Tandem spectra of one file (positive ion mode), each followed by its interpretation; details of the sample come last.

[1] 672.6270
252.2683; 1
264.2681; 12 C18H34N+
282.2791; 2 C18H36NO+
602.6238; 1
614.6252; 5 C42H80NO+ (loss of H3NaO2)
632.6335; 42
650.4681; 1
650.5112; 1
650.6392; 9
670.4850; 1
672.6272; 100 C42H83NNaO3+ (precursor)
Best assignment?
Likely formula C42H83NO3 ([M+Na]+, ion C42H83NNaO3+). Elutes at 8.9 min.

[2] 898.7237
227.1793; 1
293.2269; 1 C22H29+
311.2375; 2 C22H31O+
385.2751; 6 C25H37O3+
479.4262; 2 C34H55O+
553.4627; 30 C37H61O3+
555.4797; 1
838.5576; 1
863.6941; 6 C59H91O4+ (loss of H2O + NH3)
881.7047; 19 C59H93O5+ (loss of NH3)
895.8715; 1
898.7328; 100 C59H96NO5+ (precursor)
Identity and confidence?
Tentative composition C59H96NO5+. Elutes at 9.3 min.

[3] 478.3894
88.1129; 100 C5H14N+
149.0233; 10 C8H5O3+
167.0316; 1
279.1602; 2
301.1418; 6
391.2835; 9 C24H39O4+ (loss of C5H13N)
413.2673; 68
478.3893; 23 C29H52NO4+ (precursor)
Which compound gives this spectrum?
Tentative composition C29H52NO4+. This scan alone may not settle the call. Elutes at 8.8 min.

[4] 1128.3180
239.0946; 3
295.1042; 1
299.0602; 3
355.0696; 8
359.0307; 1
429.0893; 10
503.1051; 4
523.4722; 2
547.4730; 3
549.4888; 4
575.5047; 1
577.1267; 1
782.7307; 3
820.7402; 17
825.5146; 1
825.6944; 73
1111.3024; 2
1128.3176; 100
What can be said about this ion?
Likely siloxane background ion. This scan alone may not settle the call. Elutes at 10.1 min.

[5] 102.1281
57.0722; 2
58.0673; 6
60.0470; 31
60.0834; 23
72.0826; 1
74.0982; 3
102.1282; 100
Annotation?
Tentative composition C6H16N+. Elutes at 9.6 min.

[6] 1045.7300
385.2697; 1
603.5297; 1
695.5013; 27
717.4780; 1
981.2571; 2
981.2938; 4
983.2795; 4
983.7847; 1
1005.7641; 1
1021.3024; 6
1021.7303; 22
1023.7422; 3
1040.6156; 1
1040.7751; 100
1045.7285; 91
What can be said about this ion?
Tentative composition C69H98NaO6+. Elutes at 9.7 min.

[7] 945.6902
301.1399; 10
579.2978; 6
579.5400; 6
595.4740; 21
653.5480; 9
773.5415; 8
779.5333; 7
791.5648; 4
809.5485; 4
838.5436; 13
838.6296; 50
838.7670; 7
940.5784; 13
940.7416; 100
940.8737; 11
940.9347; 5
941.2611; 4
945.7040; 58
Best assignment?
Tentative composition C61H94NaO6+. Another ion of the same compound would help confirm this. Elutes at 9.7 min.

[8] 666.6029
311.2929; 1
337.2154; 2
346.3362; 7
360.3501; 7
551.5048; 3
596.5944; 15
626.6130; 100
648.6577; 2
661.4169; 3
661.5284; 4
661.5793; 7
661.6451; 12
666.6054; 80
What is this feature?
Likely inorganic or metal-containing ion. Elutes at 9.0 min.

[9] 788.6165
184.0729; 27 C5H15NO4P+
360.3503; 15
413.2680; 13
449.3340; 3
475.2865; 2
478.3889; 19 C29H52NO4+
492.4074; 8
579.5343; 12 C37H71O4+
601.5170; 15
640.6285; 100
664.6298; 3
675.4899; 6
675.6651; 6
675.6923; 2
699.4842; 72
699.6046; 6 C42H84O5P+ (loss of C2H3NO3)
699.6719; 6
788.6173; 98 C44H87NO8P+ (precursor)
Best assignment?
Likely formula C44H86NO8P ([M+H]+, ion C44H87NO8P+). Class: Glycerophospholipids. Elutes at 9.6 min.

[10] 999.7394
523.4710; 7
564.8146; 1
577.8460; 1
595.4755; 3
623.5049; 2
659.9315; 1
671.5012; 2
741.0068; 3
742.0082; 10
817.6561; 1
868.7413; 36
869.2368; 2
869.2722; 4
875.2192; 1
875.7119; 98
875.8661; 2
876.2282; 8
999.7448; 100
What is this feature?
Tentative composition C65H100NaO6+. Elutes at 10.0 min.

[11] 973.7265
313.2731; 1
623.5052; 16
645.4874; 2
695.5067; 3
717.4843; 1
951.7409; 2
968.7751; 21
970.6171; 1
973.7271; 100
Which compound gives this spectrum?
The ion is C63H98NaO6+. Elutes at 9.9 min.

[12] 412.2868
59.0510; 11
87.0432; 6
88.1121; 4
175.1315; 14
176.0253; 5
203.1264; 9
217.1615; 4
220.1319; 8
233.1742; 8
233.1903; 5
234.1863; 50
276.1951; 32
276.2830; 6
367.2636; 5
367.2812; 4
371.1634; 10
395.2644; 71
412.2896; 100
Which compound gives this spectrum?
Fragments with one fitting formula: 88.1121 C5H14N+, 87.0432 C4H7O2+. Elutes at 9.8 min.

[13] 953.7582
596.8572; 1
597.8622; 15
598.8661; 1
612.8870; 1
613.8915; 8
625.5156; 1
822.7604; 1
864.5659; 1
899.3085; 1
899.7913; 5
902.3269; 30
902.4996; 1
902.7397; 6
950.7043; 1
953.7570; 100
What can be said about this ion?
Tentative composition C61H102NaO6+. Another ion of the same compound would help confirm this. Elutes at 10.3 min.

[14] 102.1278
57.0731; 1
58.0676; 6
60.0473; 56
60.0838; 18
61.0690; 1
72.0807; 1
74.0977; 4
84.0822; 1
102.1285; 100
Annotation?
Tentative composition C6H16N+. Elutes at 8.9 min.

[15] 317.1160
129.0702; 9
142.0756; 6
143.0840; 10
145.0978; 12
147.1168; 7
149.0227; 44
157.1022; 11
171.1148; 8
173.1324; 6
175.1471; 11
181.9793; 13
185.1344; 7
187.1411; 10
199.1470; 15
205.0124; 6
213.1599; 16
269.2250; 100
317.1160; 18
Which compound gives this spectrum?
Fragments with one fitting formula: 173.1324 C13H17+, 147.1168 C11H15+, 129.0702 C10H9+. Elutes at 9.0 min.

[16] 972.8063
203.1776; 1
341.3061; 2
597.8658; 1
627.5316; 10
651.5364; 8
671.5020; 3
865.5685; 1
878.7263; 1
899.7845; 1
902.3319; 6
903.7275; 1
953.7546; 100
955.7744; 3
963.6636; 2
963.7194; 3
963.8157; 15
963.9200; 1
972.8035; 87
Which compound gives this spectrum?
The ion is C63H106NO6+. This scan alone may not settle the call. Some main peaks are unassigned, so the spectrum may be mixed. Elutes at 10.3 min.

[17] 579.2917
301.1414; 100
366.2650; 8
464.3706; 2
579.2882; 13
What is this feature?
Tentative composition C32H44NaO8+. This scan alone may not settle the call. Elutes at 8.9 min.

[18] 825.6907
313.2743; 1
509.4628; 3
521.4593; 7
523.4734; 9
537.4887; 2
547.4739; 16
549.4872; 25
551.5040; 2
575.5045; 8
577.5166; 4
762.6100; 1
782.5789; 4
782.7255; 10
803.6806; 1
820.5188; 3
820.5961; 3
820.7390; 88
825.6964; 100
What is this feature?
Tentative composition C51H94NaO6+. Elutes at 10.1 min.

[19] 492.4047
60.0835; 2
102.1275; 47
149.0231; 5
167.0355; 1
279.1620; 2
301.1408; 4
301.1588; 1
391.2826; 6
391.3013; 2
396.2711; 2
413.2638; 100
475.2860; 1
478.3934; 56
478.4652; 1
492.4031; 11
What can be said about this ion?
Tentative composition C30H54NO4+. This scan alone may not settle the call. Elutes at 8.8 min.

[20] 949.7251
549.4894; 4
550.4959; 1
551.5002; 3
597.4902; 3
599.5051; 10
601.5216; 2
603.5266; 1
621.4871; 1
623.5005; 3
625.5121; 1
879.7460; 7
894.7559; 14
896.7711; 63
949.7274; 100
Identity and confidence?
The ion is C61H98NaO6+. Another ion of the same compound would help confirm this. Elutes at 10.1 min.

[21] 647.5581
341.3053; 12 C21H41O3+
413.2690; 3
478.3934; 2
607.5668; 75
612.5928; 6
642.5992; 7
647.5587; 100 C39H76NaO5+ (precursor)
What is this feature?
Tentative composition C39H76NaO5+. Elutes at 8.8 min.

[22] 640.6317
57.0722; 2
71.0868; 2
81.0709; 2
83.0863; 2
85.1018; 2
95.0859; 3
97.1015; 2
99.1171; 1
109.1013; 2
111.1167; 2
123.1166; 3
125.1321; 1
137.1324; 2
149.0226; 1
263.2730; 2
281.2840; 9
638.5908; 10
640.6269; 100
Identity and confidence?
Fragments with one fitting formula: 137.1324 C10H17+, 125.1321 C9H17+, 123.1166 C9H15+, 111.1167 C8H15+, 109.1013 C8H13+, 99.1171 C7H15+, 97.1015 C7H13+, 95.0859 C7H11+, 85.1018 C6H13+, 83.0863 C6H11+. Elutes at 9.2 min.

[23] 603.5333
121.0978; 1
121.1086; 1
135.1131; 1
149.1312; 2 C11H17+
161.1307; 1
163.1465; 1
181.0897; 1
197.0810; 10 C10H13O4+
231.1054; 1
247.2368; 1
265.2503; 2
413.2644; 1
571.4011; 2
585.6055; 1
601.5949; 1
603.5305; 100 C39H71O4+ (precursor)
What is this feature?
Tentative composition C39H71O4+. Elutes at 9.4 min.

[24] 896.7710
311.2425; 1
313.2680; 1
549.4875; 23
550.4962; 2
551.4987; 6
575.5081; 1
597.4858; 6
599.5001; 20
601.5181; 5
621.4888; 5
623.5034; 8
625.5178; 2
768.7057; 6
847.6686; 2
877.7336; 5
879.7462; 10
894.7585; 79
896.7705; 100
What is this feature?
The ion is C57H102NO6+. Elutes at 10.1 min.

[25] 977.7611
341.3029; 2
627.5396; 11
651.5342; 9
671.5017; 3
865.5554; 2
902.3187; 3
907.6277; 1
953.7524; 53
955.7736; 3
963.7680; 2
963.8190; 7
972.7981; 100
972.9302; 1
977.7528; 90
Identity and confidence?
Tentative composition C63H102NaO6+. Elutes at 10.3 min.

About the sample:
Run type: pooled QC
Method: QTOF positive mode
Data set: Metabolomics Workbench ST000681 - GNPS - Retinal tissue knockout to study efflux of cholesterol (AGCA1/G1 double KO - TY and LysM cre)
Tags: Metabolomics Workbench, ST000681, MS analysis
